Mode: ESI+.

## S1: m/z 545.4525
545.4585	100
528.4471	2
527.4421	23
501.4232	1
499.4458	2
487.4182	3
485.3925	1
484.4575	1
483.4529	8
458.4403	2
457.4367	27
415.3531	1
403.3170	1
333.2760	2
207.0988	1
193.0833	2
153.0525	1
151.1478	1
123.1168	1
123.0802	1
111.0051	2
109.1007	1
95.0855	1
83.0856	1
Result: Losses from the precursor: H2O to 527.4421. Tentative formulas, best first: C30H61N2O6+ (score 0.76, explains 92%); C33H62NaO4+ (score 0.24, explains 90%). If right, neutral C30H60N2O6, [M+H]+. Under C30H61N2O6+: peaks explained: 527.4421 C30H59N2O5+, 499.4458 C29H59N2O4+, 485.3925 C27H53N2O5+, 483.4529 C29H59N2O3+, 457.4367 C27H57N2O3+, 333.2760 C17H37N2O4+, 109.1007 C8H13+. Elutes at 11.4 min.

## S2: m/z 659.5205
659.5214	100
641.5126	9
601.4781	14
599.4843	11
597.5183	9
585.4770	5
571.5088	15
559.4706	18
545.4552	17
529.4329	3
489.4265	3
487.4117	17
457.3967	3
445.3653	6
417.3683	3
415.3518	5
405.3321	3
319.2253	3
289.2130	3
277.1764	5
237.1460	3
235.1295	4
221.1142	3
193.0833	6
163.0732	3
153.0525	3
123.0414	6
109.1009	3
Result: Best ion formula, uncertain: C39H72NaO6+. Elutes at 11.5 min.
Annotated peaks: 659.5214: precursor; 641.5126: C39H70NaO5+ loss of H2O; 597.5183: C38H70NaO3+ loss of CH2O3; 417.3683: C26H50NaO2+; 415.3518: C26H48NaO2+; 405.3321: C24H46NaO3+; 289.2130: C17H30NaO2+; 277.1764: C15H26NaO3+; 237.1460: C12H22NaO3+; 235.1295: C12H20NaO3+; 221.1142: C11H18NaO3+; 193.0833: C9H14NaO3+; 163.0732: C8H12NaO2+; 153.0525: C6H10NaO3+; 109.1009: C8H13+

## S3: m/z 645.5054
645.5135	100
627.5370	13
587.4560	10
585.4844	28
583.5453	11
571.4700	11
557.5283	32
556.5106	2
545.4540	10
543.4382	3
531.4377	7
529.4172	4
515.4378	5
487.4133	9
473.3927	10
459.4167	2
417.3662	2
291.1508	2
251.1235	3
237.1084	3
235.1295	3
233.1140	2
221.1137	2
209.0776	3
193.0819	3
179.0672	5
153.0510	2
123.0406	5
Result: Losses from the precursor: C2H4O2 to 585.4844. Elutes at 11.5 min.

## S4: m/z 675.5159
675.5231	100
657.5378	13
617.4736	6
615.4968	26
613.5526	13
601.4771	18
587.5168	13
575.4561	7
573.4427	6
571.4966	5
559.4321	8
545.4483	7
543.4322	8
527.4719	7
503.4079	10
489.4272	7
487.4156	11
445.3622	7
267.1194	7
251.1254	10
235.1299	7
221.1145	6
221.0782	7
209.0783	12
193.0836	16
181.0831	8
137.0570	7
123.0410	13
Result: Losses from the precursor: C2H4O2 to 615.4968. Elutes at 11.3 min.

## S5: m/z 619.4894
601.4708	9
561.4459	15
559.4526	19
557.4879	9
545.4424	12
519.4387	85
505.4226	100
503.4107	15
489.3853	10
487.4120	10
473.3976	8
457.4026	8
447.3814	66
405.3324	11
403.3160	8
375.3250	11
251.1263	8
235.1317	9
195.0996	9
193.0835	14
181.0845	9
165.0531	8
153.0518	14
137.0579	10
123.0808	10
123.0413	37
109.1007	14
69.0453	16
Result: Small ions: 109.1007 C8H13+, 69.0453 C3H5N2+. Elutes at 11.2 min.

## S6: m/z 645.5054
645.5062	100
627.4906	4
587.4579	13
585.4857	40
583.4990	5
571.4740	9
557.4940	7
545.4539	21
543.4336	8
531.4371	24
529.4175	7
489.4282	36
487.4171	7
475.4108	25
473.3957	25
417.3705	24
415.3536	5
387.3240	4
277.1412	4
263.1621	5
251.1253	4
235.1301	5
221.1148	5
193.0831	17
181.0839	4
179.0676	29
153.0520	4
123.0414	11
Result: Best ion formula, uncertain: C38H70NaO6+. Estimated probability 0.72. Elutes at 11.3 min.
Annotated peaks: 645.5062: precursor; 627.4906: C38H68NaO5+ loss of H2O; 571.4740: C37H63O4+ loss of CH7NaO2; 557.4940: C37H65O3+ loss of CH5NaO3; 543.4336: C33H60NaO4+ loss of C5H10O2; 529.4175: C32H58NaO4+ loss of C6H12O2; 487.4171: C32H55O3+ loss of C6H15NaO3; 235.1301: C12H20NaO3+; 221.1148: C11H18NaO3+; 193.0831: C9H14NaO3+; 181.0839: C8H14NaO3+; 179.0676: C8H12NaO3+; 153.0520: C6H10NaO3+

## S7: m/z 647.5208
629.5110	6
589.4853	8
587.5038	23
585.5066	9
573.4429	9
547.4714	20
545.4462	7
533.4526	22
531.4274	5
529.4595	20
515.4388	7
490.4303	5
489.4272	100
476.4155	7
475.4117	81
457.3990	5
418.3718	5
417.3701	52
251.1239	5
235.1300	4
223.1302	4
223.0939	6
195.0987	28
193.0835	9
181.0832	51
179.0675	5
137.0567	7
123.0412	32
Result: Ion C38H72NaO6+, likely [M+Na]+ of C38H72O6; structure open. Estimated probability 0.77. Elutes at 11.3 min.
Annotated peaks: 629.5110: C38H70NaO5+ loss of H2O; 585.5066: C35H69O6+ loss of C3H3Na; 515.4388: C32H60NaO3+ loss of C6H12O3; 457.3990: C29H54NaO2+ loss of C9H18O4; 251.1239: C12H20NaO4+; 235.1300: C12H20NaO3+; 223.1302: C11H20NaO3+; 223.0939: C10H16NaO4+; 195.0987: C9H16NaO3+; 193.0835: C9H14NaO3+; 181.0832: C8H14NaO3+; 179.0675: C8H12NaO3+; 137.0567: C6H10NaO2+

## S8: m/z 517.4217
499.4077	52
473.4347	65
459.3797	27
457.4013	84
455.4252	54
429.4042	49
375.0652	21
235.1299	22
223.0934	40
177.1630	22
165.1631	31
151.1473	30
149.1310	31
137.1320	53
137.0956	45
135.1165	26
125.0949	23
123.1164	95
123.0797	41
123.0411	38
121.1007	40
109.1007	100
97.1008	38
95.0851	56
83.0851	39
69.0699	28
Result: Losses from the precursor: C2H4O2 to 457.4013. Tentative formulas, best first: C33H57O4+ (score 0.74, explains 81%); C31H58NaO4+ (score 0.19, explains 95%). Under C33H57O4+: fragment formulas: 473.4347 C32H57O2+, 459.3797 C30H51O3+, 457.4013 C31H53O2+, 455.4252 C32H55O+, 177.1630 C13H21+, 165.1631 C12H21+, 151.1473 C11H19+, 149.1310 C11H17+, 137.1320 C10H17+, 137.0956 C9H13O+, 135.1165 C10H15+, 125.0949 C8H13O+, 123.1164 C9H15+, 121.1007 C9H13+, 109.1007 C8H13+, 97.1008 C7H13+, 95.0851 C7H11+, 83.0851 C6H11+, 69.0699 C5H9+. Elutes at 11.3 min.

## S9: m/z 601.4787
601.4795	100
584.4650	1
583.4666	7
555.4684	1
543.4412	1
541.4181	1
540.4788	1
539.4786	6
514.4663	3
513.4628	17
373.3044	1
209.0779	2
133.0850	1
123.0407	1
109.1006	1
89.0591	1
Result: Best ion formula, uncertain: C36H66NaO5+. Estimated probability 0.51. Elutes at 11.4 min.
Annotated peaks: 601.4795: precursor; 583.4666: C36H64NaO4+ loss of H2O; 541.4181: C33H58NaO4+ loss of C3H8O; 539.4786: C35H64NaO2+ loss of CH2O3; 209.0779: C9H14NaO4+; 109.1006: C8H13+

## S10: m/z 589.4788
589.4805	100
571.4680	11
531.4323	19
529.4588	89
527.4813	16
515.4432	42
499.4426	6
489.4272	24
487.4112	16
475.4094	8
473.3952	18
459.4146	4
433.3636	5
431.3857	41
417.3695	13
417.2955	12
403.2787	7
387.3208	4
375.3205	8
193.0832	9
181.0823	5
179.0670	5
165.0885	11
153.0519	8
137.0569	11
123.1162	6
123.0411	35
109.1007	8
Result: Losses from the precursor: H2O to 571.4680, C2H4O2 to 529.4588. Small ions: 123.1162 C9H15+, 109.1007 C8H13+. Tentative formulas, best first: C35H66NaO5+ (score 0.32, explains 95%). Elutes at 11.5 min.

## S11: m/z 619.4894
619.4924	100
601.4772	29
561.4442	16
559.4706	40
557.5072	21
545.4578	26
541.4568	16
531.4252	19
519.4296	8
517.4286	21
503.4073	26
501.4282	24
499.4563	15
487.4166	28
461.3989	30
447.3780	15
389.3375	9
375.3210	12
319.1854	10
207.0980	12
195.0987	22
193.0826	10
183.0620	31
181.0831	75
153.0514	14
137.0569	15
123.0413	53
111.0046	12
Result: Losses from the precursor: H2O to 601.4772, C2H4O2 to 559.4706. Elutes at 11.4 min.

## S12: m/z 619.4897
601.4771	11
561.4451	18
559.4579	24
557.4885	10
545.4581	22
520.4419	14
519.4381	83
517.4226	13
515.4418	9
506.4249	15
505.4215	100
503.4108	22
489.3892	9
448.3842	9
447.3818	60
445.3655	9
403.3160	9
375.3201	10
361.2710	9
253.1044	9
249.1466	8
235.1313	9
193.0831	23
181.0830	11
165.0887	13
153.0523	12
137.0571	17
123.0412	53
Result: Losses from the precursor: H2O to 601.4771. Elutes at 11.2 min.

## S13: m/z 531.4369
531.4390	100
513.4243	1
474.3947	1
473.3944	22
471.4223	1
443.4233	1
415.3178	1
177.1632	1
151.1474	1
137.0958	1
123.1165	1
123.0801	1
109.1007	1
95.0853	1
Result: Small ions: 109.1007 C8H13+. Tentative formulas, best first: C32H60NaO4+ (score 0.13, explains 88%). Elutes at 11.4 min.

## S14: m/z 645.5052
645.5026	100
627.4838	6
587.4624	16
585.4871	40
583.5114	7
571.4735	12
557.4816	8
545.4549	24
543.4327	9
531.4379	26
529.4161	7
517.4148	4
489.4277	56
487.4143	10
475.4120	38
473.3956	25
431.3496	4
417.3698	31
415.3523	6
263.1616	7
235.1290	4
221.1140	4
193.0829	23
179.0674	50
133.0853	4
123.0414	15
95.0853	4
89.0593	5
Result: Best ion formula, uncertain: C38H70NaO6+. Estimated probability 0.72. Elutes at 11.3 min.
Annotated peaks: 645.5026: precursor; 571.4735: C37H63O4+ loss of CH7NaO2; 415.3523: C26H48NaO2+; 235.1290: C12H20NaO3+; 221.1140: C11H18NaO3+; 193.0829: C9H14NaO3+; 179.0674: C8H12NaO3+; 95.0853: C7H11+

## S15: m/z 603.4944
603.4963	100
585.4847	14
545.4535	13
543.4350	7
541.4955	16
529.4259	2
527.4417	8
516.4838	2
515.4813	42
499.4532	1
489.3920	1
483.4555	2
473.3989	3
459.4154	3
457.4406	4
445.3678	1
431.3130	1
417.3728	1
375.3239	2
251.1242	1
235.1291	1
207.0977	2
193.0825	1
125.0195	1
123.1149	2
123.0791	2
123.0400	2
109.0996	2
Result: Ion C36H68NaO5+, likely [M+Na]+ of C36H68O5; structure open. Estimated probability 0.74. Elutes at 11.5 min.
Annotated peaks: 603.4963: precursor; 585.4847: C36H66NaO4+ loss of H2O; 543.4350: C33H60NaO4+ loss of C3H8O; 541.4955: C35H66NaO2+ loss of CH2O3; 473.3989: C29H54NaO3+ loss of C7H14O2; 457.4406: C32H57O+ loss of C4H11NaO4; 207.0977: C10H16NaO3+

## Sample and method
Instrument: LTQ Orbitrap Elite
Run type: standard
Material: sea spray aerosol on filter
Title: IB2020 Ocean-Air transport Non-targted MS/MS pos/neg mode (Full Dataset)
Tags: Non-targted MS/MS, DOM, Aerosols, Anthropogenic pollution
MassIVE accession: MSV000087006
